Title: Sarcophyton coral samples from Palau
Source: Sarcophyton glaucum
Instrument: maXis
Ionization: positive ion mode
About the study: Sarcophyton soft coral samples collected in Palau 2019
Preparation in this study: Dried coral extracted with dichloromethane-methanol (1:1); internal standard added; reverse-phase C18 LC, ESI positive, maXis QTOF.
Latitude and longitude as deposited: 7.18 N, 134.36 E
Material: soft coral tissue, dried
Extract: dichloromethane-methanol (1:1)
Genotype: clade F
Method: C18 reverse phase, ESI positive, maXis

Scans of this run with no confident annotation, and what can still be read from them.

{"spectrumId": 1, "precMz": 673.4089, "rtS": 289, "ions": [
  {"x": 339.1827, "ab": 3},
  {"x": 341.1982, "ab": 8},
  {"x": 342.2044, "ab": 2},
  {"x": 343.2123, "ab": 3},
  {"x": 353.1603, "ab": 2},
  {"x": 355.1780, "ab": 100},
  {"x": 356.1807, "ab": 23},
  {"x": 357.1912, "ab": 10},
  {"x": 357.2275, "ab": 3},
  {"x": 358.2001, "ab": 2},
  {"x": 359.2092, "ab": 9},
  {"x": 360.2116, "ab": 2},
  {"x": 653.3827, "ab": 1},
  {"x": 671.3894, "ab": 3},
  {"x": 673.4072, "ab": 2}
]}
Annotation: Best ion formula, uncertain: C40H58NaO7+. This ion alone may not settle the call.

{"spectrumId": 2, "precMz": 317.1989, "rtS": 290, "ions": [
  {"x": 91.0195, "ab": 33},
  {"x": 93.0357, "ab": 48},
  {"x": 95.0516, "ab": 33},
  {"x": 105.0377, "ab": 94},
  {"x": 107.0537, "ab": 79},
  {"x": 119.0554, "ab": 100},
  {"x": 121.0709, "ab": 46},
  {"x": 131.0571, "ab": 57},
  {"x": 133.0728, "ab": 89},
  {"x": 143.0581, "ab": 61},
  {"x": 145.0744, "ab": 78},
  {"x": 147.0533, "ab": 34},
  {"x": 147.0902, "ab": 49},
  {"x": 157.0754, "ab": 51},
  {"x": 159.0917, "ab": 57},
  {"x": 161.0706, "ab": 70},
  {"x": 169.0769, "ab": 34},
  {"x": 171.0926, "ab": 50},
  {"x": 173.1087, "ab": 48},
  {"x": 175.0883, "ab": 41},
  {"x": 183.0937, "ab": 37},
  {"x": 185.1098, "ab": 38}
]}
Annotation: Small ions: 157.0754 C10H9N2+.

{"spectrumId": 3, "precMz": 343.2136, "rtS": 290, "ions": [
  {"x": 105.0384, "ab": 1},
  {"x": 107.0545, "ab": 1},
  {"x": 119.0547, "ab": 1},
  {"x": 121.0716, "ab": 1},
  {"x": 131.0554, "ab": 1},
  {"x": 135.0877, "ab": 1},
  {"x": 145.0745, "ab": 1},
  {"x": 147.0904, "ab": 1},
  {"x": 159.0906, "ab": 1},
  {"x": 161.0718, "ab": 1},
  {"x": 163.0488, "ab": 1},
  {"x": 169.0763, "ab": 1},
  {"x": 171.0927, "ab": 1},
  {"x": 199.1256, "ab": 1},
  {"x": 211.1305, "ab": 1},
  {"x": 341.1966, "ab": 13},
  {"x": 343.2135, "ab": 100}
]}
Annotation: Best ion formula, uncertain: C18H31O6+. May be an in-source fragment.

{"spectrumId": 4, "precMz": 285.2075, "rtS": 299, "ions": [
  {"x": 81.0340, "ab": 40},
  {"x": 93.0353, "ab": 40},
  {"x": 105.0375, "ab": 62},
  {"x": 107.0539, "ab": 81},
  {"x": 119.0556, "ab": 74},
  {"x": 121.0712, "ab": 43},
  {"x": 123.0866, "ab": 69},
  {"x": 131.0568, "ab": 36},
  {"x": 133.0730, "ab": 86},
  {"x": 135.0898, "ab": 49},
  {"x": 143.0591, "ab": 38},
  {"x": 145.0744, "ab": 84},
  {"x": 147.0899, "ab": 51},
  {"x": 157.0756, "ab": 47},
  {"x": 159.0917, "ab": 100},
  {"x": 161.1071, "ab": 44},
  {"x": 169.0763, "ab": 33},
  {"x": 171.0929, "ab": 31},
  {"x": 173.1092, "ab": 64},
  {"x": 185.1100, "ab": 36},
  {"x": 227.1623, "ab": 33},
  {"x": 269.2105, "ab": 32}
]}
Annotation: Small ions: 161.1071 C10H13N2+, 157.0756 C10H9N2+, 81.0340 C5H5O+.

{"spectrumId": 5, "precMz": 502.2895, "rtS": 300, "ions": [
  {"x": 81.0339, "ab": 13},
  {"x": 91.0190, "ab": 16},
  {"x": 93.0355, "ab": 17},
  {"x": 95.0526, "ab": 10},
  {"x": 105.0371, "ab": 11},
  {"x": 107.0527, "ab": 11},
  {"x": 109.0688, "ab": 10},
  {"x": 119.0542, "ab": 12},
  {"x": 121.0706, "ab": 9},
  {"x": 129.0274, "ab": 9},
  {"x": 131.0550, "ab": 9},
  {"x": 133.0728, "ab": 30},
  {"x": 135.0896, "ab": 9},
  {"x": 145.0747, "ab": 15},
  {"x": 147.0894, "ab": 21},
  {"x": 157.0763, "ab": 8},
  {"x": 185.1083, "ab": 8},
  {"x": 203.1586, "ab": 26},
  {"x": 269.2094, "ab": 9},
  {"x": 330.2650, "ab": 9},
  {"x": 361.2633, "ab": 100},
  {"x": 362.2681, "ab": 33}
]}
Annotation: Small ions: 157.0763 C10H9N2+, 81.0339 C5H5O+.

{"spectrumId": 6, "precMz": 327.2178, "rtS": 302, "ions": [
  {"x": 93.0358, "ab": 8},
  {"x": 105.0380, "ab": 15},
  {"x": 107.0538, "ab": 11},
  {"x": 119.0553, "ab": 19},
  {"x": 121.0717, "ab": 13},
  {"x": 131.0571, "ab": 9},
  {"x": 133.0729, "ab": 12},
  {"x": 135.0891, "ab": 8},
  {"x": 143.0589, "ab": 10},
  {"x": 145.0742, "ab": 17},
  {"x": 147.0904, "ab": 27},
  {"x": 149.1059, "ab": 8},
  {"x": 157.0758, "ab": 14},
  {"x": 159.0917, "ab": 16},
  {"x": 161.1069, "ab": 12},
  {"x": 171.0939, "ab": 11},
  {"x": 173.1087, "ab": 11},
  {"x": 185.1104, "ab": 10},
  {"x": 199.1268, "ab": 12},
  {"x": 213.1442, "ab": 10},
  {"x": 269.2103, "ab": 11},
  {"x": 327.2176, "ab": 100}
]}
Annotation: Small ions: 161.1069 C10H13N2+, 157.0758 C10H9N2+.

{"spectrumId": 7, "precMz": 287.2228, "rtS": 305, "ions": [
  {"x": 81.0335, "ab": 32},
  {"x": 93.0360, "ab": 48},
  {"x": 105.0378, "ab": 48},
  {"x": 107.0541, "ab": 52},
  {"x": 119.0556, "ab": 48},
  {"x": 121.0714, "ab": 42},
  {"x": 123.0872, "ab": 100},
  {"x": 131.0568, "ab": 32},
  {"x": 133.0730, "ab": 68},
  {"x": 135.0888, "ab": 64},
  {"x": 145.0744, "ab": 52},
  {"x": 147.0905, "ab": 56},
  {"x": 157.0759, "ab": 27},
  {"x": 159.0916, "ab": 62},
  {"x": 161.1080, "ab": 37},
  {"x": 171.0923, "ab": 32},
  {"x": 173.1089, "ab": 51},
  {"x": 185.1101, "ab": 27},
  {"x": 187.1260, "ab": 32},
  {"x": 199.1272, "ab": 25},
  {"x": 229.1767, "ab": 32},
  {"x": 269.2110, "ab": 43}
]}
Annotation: Mass differences fit H2O to 269.2110. Small ions: 171.0923 C11H11N2+, 157.0759 C10H9N2+, 81.0335 C5H5O+.

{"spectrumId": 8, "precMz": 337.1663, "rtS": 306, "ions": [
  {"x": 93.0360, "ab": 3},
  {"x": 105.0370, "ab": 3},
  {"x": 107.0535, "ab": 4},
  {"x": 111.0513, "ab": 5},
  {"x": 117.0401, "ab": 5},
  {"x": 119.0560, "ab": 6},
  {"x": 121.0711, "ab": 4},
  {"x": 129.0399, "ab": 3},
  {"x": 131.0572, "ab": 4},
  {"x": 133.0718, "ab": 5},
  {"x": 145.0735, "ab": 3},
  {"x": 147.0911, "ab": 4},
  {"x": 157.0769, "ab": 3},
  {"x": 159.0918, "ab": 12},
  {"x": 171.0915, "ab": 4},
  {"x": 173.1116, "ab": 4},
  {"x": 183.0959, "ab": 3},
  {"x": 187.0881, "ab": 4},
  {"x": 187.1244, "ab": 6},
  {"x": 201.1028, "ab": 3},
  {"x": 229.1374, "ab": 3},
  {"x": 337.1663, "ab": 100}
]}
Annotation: Best ion formula, uncertain: C19H21N4O2+.

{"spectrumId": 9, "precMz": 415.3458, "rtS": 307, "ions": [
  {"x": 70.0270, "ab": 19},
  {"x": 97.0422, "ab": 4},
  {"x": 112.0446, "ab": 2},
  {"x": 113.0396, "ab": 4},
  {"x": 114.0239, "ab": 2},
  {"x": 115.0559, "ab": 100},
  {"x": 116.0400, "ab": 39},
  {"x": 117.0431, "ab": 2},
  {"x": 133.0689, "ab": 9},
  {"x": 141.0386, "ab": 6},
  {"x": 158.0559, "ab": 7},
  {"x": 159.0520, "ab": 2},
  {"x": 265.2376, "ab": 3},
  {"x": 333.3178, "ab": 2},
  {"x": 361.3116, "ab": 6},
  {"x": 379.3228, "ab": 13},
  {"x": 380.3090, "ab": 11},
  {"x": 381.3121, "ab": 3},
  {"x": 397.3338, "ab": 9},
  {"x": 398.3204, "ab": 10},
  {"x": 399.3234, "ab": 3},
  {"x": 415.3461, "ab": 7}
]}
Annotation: Mass differences fit H2O + NH3 to 380.3090, 2 H2O to 379.3228.

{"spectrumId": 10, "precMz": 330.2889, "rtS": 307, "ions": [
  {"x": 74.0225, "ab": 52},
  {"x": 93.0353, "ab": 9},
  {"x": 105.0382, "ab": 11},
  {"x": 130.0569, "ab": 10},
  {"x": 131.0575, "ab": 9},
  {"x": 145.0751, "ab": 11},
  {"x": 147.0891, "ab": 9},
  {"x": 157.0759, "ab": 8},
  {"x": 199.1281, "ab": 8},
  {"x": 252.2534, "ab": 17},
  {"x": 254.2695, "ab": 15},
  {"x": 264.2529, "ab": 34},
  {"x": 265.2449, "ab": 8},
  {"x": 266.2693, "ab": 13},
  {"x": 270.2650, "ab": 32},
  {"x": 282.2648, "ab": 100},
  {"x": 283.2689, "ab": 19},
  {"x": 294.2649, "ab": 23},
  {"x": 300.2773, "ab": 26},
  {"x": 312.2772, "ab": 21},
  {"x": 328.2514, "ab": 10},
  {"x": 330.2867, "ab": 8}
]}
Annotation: Mass differences fit H2O to 312.2772, CH2O to 300.2773.

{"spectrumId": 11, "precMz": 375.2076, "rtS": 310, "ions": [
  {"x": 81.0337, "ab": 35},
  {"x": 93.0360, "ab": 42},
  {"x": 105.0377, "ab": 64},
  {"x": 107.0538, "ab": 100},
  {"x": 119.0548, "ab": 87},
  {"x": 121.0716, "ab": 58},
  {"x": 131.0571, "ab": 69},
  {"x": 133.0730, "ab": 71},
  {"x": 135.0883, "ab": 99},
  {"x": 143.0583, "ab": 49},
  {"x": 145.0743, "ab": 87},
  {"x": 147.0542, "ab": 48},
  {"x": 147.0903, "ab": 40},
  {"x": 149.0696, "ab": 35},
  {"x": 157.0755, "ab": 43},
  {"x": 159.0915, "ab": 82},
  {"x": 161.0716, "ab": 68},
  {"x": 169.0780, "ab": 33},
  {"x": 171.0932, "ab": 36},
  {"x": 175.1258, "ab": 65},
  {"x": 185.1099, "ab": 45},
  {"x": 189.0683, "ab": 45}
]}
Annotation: Small ions: 157.0755 C10H9N2+, 81.0337 C5H5O+.

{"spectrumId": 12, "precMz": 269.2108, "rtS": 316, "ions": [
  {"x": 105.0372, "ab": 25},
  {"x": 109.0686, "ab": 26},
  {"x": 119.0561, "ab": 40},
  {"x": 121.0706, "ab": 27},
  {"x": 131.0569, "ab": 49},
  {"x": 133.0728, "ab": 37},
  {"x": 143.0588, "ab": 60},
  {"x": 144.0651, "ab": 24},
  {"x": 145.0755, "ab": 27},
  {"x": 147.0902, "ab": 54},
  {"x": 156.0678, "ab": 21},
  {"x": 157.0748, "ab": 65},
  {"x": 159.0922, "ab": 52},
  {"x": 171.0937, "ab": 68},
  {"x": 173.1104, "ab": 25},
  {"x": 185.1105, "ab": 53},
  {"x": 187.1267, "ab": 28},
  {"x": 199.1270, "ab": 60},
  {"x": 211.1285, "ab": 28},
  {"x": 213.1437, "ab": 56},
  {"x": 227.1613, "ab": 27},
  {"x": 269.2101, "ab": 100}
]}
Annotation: No confident match or formula.

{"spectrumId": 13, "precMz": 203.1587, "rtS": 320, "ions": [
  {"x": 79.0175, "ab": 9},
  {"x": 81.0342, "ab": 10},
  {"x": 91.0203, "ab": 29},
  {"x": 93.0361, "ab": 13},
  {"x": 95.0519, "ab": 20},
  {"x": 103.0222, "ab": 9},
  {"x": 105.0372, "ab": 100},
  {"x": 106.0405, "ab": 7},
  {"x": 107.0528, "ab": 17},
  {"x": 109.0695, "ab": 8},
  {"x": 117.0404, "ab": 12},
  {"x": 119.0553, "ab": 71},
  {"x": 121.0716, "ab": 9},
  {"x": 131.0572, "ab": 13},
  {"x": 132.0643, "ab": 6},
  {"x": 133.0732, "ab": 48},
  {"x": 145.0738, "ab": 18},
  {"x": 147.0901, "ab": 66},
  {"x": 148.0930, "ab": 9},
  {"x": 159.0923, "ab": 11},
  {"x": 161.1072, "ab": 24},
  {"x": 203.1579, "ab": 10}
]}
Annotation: Not annotated.

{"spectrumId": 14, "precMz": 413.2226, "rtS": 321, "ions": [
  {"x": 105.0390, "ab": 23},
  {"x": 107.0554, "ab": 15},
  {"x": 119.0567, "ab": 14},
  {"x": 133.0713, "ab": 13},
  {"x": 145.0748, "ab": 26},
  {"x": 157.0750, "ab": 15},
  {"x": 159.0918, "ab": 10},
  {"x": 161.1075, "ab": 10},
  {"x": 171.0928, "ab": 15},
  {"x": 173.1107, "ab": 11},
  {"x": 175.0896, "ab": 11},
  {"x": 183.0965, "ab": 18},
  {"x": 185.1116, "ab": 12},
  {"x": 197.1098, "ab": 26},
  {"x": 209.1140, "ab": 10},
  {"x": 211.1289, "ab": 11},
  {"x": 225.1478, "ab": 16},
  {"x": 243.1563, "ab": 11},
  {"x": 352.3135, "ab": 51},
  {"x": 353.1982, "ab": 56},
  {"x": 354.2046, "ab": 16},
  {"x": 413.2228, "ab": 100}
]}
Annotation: Small ions: 161.1075 C10H13N2+.

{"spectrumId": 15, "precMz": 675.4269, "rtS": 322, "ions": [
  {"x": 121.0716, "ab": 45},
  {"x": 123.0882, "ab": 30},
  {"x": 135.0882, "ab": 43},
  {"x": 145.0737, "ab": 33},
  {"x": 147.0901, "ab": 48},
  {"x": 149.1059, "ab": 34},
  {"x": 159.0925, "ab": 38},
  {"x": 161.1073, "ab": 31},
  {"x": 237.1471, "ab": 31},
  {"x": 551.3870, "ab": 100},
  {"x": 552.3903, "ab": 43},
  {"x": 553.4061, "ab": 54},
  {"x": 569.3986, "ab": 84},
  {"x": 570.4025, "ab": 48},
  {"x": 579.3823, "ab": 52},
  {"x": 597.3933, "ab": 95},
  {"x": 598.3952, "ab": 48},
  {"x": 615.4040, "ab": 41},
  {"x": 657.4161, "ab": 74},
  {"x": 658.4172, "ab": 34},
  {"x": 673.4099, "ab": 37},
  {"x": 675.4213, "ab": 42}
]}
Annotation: Mass differences fit H2O to 657.4161, C2H4O2 to 615.4040. Small ions: 161.1073 C10H13N2+.

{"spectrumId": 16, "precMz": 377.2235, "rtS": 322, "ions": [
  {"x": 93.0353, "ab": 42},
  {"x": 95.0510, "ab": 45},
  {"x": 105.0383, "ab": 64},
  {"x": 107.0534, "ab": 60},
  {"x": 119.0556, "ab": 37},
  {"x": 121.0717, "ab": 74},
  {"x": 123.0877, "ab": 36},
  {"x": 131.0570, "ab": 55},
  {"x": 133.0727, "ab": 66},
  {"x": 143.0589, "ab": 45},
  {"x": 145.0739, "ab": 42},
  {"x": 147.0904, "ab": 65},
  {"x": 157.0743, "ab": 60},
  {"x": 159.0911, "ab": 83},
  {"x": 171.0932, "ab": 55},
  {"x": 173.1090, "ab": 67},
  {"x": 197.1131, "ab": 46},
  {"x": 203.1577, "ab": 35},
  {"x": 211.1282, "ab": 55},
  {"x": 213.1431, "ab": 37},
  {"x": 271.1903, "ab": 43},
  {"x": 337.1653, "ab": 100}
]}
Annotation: Unassigned.

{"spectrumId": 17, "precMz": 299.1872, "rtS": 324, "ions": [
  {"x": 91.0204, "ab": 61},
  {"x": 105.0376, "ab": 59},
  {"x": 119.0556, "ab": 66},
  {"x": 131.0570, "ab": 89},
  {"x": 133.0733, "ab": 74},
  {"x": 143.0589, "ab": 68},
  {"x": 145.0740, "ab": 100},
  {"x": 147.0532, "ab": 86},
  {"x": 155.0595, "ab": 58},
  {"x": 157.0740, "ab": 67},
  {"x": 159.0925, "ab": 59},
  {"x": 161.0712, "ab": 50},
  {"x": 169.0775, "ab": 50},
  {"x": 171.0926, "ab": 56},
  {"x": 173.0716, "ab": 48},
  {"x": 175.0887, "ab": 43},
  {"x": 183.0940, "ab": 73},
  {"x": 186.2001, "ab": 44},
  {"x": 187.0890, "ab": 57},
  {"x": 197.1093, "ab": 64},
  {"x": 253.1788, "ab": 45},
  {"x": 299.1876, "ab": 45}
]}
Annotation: Unknown.

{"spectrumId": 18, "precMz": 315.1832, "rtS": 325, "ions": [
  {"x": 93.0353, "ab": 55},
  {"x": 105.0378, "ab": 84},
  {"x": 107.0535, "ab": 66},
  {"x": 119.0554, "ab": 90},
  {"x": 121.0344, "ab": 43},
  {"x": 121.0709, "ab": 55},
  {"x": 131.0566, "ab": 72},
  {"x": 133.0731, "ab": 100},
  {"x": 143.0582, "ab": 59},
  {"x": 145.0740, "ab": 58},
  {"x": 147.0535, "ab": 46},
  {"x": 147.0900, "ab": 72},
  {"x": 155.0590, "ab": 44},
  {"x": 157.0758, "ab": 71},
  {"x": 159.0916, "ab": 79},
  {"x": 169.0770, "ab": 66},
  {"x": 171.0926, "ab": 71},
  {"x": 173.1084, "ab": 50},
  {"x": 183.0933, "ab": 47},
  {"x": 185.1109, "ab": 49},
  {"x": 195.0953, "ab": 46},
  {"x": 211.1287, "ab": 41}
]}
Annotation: Small ions: 157.0758 C10H9N2+.

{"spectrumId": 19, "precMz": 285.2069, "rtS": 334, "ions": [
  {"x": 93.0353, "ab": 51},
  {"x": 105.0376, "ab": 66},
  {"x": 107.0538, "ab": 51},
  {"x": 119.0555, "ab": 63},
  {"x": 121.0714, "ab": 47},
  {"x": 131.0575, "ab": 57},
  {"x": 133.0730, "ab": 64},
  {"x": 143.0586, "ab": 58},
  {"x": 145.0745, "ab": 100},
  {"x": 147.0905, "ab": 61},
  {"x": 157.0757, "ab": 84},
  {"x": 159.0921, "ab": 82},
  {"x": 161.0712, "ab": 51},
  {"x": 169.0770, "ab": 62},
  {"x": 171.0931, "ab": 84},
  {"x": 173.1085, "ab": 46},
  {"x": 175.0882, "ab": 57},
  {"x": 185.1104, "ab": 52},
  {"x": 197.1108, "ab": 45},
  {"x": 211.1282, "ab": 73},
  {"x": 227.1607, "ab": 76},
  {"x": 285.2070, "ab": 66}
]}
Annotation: Small ions: 157.0757 C10H9N2+.

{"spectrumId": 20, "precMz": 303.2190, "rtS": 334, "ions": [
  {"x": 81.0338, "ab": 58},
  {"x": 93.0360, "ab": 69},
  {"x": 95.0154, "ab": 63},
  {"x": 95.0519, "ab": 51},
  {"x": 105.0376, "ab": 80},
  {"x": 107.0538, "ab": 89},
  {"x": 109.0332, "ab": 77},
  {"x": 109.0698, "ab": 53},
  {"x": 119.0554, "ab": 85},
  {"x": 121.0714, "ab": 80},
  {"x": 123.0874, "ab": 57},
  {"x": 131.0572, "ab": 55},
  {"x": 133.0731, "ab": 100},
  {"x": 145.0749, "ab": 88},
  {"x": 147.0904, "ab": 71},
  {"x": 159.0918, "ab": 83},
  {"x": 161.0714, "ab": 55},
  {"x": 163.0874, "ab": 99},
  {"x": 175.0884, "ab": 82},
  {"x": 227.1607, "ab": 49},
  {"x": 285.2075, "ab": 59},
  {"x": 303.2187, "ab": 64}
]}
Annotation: Mass differences fit H2O to 285.2075. Small ions: 81.0338 C5H5O+.

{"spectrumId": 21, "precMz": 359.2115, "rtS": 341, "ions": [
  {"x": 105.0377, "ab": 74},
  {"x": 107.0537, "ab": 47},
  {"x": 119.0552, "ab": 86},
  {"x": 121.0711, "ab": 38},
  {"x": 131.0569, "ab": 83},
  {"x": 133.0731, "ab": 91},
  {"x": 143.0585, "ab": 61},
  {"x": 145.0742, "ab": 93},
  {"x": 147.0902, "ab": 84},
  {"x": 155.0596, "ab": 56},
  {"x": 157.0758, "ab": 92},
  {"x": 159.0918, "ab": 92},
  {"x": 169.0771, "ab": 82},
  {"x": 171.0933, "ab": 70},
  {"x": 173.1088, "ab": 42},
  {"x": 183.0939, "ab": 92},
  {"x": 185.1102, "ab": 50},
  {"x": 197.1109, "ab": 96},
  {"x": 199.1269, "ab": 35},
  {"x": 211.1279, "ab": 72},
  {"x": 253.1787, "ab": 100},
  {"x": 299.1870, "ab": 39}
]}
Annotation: Small ions: 157.0758 C10H9N2+.

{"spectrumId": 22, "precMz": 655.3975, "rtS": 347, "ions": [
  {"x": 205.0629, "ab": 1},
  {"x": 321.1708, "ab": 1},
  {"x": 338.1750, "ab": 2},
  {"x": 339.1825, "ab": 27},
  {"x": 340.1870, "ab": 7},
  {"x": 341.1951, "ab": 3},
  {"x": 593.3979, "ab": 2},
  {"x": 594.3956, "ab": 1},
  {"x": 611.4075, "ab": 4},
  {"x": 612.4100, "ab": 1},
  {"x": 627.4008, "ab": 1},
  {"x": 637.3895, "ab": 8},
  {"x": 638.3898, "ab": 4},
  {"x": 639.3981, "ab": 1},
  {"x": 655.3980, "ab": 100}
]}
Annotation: Ion C40H56NaO6+, likely [M+Na]+ of C40H56O6; structure open.
